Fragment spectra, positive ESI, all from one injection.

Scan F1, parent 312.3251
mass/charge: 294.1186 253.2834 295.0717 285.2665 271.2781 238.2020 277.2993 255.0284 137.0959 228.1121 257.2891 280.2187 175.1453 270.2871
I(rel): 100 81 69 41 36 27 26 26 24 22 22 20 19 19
No confident formula. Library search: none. Eluted at 0.7 min.

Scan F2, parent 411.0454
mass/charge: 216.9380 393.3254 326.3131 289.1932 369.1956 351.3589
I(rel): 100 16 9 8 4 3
Candidate ion formulas, none certain: C20H15N2O4S2+ 0.09. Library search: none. Eluted at 26.3 min.

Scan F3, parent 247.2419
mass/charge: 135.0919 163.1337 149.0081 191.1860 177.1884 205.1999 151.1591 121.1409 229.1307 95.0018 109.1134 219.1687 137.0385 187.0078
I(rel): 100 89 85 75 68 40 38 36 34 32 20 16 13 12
The ion is C18H31+. This scan alone may not settle the call. Much of the strong signal is not assigned to this ion. Eluted at 31.5 min.

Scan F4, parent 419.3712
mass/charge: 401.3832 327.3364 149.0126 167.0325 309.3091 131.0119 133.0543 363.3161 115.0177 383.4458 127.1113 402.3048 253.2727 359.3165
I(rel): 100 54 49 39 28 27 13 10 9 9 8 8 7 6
The ion is C24H51O5+. This scan alone may not settle the call. Much of the strong signal is not assigned to this ion. Eluted at 33.2 min.

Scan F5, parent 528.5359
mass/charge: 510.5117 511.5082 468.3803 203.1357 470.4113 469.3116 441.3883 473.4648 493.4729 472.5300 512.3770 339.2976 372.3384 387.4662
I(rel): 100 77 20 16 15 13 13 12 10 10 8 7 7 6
Best ion formula, uncertain: C33H70NO3+. This scan alone may not settle the call. Eluted at 65.1 min.

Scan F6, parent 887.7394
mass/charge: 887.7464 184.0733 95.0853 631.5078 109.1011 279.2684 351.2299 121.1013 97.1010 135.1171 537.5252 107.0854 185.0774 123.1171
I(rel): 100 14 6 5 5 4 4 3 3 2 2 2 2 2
Fragments with one fitting formula: 121.1013 C9H13+, 109.1011 C8H13+, 95.0853 C7H11+. No confident formula. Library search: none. Eluted at 71.6 min.

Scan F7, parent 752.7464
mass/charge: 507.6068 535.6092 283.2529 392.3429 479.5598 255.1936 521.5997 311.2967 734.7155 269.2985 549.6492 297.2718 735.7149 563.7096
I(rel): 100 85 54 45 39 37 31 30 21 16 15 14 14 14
Best ion formula, uncertain: C48H98NO4+. This scan alone may not settle the call. Eluted at 72.8 min.

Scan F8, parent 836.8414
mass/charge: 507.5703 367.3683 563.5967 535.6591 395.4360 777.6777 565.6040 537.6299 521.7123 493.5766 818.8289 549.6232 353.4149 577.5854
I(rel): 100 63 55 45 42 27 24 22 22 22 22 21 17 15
Best ion formula, uncertain: C54H110NO4+. Eluted at 74.5 min.

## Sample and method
Species: Homo sapiens
Mass spectrometer: LTQ Orbitrap Velos
Study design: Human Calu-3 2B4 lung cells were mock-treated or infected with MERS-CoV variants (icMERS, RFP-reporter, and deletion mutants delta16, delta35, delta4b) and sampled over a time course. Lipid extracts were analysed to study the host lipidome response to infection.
Run details: time: 7 hours; treatment: mock infection; method: lipidomics, positive mode; material: Calu-3 2B4 cells
Title: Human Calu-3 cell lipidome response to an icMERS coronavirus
